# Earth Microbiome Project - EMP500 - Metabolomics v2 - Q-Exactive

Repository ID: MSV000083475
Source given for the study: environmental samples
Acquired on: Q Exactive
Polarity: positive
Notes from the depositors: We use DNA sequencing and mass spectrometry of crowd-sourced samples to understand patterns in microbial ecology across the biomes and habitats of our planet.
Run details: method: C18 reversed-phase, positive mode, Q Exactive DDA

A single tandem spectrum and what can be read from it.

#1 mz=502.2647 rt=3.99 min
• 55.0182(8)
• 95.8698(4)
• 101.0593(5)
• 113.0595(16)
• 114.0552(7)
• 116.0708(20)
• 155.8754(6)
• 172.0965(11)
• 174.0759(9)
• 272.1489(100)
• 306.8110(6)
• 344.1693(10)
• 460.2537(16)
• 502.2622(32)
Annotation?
Best ion formula, uncertain: C25H36N5O6+. This scan alone may not settle the call.
Fragment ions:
502.2622 = C25H36N5O6+ precursor
272.1489 = C13H22NO5+
174.0759 = C7H12NO4+
172.0965 = C8H14NO3+
116.0708 = C5H10NO2+
114.0552 = C5H8NO2+
113.0595 = C6H9O2+
101.0593 = C5H9O2+
55.0182 = C3H3O+
